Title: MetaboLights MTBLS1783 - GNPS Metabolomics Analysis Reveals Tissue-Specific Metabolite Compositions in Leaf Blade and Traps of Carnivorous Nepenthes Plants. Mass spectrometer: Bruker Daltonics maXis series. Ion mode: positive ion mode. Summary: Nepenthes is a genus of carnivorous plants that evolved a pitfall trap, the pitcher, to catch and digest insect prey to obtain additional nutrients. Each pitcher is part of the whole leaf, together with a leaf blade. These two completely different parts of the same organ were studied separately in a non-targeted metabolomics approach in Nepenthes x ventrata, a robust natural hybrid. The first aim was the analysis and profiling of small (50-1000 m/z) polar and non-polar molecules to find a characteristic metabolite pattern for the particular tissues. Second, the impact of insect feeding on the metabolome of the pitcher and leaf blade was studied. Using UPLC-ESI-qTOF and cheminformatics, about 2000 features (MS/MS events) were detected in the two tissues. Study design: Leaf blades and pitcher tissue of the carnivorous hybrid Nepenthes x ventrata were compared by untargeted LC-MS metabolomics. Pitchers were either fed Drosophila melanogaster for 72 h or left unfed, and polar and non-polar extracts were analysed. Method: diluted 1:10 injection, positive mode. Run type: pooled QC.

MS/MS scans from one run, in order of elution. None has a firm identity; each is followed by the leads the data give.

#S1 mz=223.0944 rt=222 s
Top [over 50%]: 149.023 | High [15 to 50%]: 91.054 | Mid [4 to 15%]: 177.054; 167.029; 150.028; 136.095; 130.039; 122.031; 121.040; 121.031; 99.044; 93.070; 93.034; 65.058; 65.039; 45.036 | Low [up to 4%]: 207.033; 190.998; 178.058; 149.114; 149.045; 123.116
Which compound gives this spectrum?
[M+H]+ of C12H14O4, probably Diethyl phthalate, CCOC(=O)c1ccccc1C(=O)OCC. Likely class: Benzene and substituted derivatives.
Ranked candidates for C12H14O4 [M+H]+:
- Diethyl phthalate, CCOC(=O)c1ccccc1C(=O)OCC 0.71
- something else 0.29
Assigned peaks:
- 65.039 = C5H5+
- 91.054 = C7H7+
- 93.034 = C6H5O+
- 93.070 = C7H9+
- 99.044 = C5H7O2+
- 149.023 = C8H5O3+
- 177.054 = C10H9O3+

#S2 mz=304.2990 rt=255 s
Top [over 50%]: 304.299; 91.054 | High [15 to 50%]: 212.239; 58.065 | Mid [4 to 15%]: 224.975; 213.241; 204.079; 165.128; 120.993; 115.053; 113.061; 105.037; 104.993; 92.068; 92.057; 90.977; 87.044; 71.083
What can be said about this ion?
Composition C21H38N+; not identified further. Likely class: Benzene and substituted derivatives. A better scan would help confirm this.
Assigned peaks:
- 58.065 = C3H8N+
- 91.054 = C7H7+
- 304.299 = precursor

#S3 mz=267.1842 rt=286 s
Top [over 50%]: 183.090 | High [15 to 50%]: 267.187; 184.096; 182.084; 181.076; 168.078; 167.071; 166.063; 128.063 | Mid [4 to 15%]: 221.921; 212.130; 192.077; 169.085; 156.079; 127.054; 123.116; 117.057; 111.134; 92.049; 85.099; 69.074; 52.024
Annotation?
C18H23N2+; most likely C18H22N2 as [M+H]+. No structure assigned. A better scan would help confirm this.
Assigned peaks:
- 92.049 = C6H6N+
- 117.057 = C8H7N+•
- 127.054 = C10H7+
- 128.063 = C10H8+•
- 181.076 = C12H9N2+
- 182.084 = C12H10N2+•
- 183.090 = C12H11N2+
- 267.187 = precursor

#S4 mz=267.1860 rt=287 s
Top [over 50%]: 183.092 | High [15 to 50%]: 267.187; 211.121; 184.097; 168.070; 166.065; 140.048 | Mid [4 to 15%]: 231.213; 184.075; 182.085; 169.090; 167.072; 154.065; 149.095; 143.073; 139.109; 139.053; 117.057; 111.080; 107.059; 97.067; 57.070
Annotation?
C18H23N2+; most likely C18H22N2 as [M+H]+. No structure assigned. A better scan would help confirm this.
Assigned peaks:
- 57.070 = C4H9+
- 139.053 = C11H7+
- 154.065 = C11H8N+
- 166.065 = C12H8N+
- 183.092 = C12H11N2+
- 267.187 = precursor

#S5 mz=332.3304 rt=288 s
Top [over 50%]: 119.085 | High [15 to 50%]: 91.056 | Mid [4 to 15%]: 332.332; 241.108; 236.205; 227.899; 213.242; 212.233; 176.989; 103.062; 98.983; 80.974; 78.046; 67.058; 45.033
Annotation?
Tentative composition C23H42N+.
Assigned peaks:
- 119.085 = C9H11+
- 332.332 = precursor

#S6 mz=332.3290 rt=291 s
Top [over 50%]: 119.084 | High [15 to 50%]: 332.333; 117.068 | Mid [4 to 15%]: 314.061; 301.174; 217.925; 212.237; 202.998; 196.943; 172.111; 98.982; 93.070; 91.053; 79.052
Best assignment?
Tentative composition C23H42N+. A better scan would help confirm this.
Assigned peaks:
- 91.053 = C7H7+
- 93.070 = C7H9+
- 119.084 = C9H11+
- 212.237 = C14H30N+
- 332.333 = precursor

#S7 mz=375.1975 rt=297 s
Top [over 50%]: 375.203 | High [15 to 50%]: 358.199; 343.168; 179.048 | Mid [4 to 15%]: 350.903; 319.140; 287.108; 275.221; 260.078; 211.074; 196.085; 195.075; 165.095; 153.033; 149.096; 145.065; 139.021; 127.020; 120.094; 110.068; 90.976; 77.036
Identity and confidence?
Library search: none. Formula: undetermined. Low-mass fragments fit 149.096 C10H13O+.

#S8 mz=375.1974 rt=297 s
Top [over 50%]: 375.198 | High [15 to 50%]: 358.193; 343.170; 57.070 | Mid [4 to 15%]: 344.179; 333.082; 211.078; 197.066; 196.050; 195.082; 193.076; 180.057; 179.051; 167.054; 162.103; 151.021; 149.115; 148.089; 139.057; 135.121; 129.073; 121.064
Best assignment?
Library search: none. Formula: undetermined. Precursor loses CH4O to 343.170. Low-mass fragments fit 57.070 C4H9+.

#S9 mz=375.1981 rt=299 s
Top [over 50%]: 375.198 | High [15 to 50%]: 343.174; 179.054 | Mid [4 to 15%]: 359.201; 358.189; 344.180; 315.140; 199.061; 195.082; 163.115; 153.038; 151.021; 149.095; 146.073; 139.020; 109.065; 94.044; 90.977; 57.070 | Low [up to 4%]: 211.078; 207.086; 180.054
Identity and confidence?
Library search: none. Formula: undetermined. Precursor loses CH4O to 343.174. Low-mass fragments fit 109.065 C7H9O+, 57.070 C4H9+.

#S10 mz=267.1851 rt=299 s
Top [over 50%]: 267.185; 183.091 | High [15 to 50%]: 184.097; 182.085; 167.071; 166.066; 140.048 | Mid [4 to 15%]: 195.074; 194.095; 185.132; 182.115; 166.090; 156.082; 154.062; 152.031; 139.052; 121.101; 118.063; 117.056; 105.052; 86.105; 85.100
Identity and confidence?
Composition C18H23N2+; not identified further. A better scan would help confirm this.

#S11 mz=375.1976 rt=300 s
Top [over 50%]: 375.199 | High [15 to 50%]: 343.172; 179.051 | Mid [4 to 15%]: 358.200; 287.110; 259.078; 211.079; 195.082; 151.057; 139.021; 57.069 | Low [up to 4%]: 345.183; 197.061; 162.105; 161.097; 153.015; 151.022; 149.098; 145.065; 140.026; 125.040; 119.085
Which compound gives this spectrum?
Tentative composition C22H31O3S+.
Ranked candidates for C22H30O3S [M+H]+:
- CCOC(COc1ccc(C(C)(C)C)cc1)CSc1ccc(O)c(C)c1 0.21
- COCCCCc1ccc(S(=O)c2ccc(CCCCOC)cc2)cc1 0.07
- something else 0.72
Assigned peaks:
- 57.069 = C4H9+
- 119.085 = C9H11+
- 139.021 = C7H7OS+
- 145.065 = C10H9O+
- 151.057 = C9H11S+
- 161.097 = C11H13O+
- 162.105 = C11H14O+•
- 179.051 = C10H11OS+
- 195.082 = C11H15OS+
- 211.079 = C11H15O2S+
- 259.078 = C15H15O2S+
- 287.110 = C17H19O2S+
- 343.172 = C21H27O2S+
- 375.199 = precursor

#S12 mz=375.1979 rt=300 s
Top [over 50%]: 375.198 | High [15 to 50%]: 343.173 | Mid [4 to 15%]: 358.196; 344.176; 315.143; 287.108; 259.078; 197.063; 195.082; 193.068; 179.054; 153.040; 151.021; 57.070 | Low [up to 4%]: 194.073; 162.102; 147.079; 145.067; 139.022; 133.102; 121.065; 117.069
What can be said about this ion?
Probably not a sample metabolite as such: iron adduct ion, FeC18H38NOCl+.

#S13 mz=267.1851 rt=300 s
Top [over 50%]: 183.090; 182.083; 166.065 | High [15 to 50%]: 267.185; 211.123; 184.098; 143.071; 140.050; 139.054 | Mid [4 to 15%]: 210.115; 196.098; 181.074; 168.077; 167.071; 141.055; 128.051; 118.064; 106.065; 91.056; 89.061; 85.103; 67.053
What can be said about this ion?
C18H23N2+; most likely C18H22N2 as [M+H]+. No structure assigned. A better scan would help confirm this.
Assigned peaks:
- 106.065 = C7H8N+
- 118.064 = C8H8N+
- 139.054 = C11H7+
- 140.050 = C10H6N+
- 166.065 = C12H8N+
- 182.083 = C12H10N2+•
- 210.115 = C14H14N2+•
- 211.123 = C14H15N2+
- 267.185 = precursor

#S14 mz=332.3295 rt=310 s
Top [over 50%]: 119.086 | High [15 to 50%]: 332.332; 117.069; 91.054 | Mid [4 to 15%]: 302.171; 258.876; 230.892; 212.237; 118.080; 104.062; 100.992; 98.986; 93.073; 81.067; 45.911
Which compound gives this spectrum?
Tentative composition C23H42N+.
Assigned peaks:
- 91.054 = C7H7+
- 117.069 = C9H9+
- 119.086 = C9H11+
- 212.237 = C14H30N+
- 332.332 = precursor

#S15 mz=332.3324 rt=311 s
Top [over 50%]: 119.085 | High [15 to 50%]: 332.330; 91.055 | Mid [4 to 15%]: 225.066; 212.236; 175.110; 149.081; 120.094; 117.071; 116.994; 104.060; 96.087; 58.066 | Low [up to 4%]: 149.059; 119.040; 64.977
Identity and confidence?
Composition C23H42N+; not identified further. A better scan would help confirm this.
Assigned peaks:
- 91.055 = C7H7+
- 119.085 = C9H11+
- 212.236 = C14H30N+
- 332.330 = precursor

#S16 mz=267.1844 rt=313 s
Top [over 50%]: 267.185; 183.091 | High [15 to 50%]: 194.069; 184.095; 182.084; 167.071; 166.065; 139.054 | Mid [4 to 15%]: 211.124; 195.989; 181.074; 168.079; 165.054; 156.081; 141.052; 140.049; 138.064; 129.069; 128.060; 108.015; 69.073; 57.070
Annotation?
C18H23N2+; most likely C18H22N2 as [M+H]+. No structure assigned. A better scan would help confirm this.
Assigned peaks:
- 57.070 = C4H9+
- 139.054 = C11H7+
- 140.049 = C10H6N+
- 156.081 = C11H10N+
- 166.065 = C12H8N+
- 182.084 = C12H10N2+•
- 183.091 = C12H11N2+
- 267.185 = precursor

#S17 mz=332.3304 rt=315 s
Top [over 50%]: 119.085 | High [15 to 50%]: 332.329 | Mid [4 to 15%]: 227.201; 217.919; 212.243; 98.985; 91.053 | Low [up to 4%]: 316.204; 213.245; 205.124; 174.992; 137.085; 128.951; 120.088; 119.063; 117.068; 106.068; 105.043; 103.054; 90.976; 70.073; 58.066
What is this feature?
Composition C23H42N+; not identified further. A better scan would help confirm this.
Assigned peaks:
- 119.085 = C9H11+
- 332.329 = precursor

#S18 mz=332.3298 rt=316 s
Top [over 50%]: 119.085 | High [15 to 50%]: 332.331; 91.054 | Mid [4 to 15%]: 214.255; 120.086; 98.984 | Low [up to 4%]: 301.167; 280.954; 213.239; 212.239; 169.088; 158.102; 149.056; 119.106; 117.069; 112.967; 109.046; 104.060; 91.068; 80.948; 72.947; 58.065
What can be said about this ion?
Composition C23H42N+; not identified further. A better scan would help confirm this.
Assigned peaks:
- 91.054 = C7H7+
- 119.085 = C9H11+
- 332.331 = precursor

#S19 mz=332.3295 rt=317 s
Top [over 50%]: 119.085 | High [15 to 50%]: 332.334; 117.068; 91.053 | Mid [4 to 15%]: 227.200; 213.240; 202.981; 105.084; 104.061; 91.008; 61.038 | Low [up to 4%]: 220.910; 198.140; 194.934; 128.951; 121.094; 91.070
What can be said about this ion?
Composition C23H42N+; not identified further. A better scan would help confirm this.
Assigned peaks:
- 91.053 = C7H7+
- 119.085 = C9H11+
- 332.334 = precursor

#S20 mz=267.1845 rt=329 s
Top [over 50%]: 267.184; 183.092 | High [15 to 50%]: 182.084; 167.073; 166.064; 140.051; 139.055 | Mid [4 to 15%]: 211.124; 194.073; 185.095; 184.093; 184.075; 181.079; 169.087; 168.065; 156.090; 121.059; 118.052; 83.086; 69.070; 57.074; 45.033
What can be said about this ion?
C18H23N2+; most likely C18H22N2 as [M+H]+. No structure assigned. A better scan would help confirm this.
Assigned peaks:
- 69.070 = C5H9+
- 83.086 = C6H11+
- 166.064 = C12H8N+
- 167.073 = C12H9N+•
- 182.084 = C12H10N2+•
- 183.092 = C12H11N2+
- 211.124 = C14H15N2+
- 267.184 = precursor

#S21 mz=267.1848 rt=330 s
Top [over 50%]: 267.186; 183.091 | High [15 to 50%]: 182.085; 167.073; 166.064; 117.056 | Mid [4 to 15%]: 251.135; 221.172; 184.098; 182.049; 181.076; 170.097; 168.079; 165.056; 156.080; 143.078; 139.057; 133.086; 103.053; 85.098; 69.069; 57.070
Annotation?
C18H23N2+; most likely C18H22N2 as [M+H]+. No structure assigned. A better scan would help confirm this.
Assigned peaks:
- 57.070 = C4H9+
- 69.069 = C5H9+
- 156.080 = C11H10N+
- 167.073 = C12H9N+•
- 170.097 = C12H12N+
- 181.076 = C12H9N2+
- 182.085 = C12H10N2+•
- 183.091 = C12H11N2+
- 267.186 = precursor

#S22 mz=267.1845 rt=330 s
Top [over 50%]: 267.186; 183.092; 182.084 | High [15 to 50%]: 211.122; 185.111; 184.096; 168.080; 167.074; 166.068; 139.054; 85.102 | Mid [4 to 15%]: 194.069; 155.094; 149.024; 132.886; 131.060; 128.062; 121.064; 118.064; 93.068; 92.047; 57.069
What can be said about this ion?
C18H23N2+; most likely C18H22N2 as [M+H]+. No structure assigned.
Assigned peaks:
- 57.069 = C4H9+
- 118.064 = C8H8N+
- 128.062 = C10H8+•
- 131.060 = C8H7N2+
- 139.054 = C11H7+
- 167.074 = C12H9N+•
- 168.080 = C12H10N+
- 182.084 = C12H10N2+•
- 183.092 = C12H11N2+
- 211.122 = C14H15N2+
- 267.186 = precursor
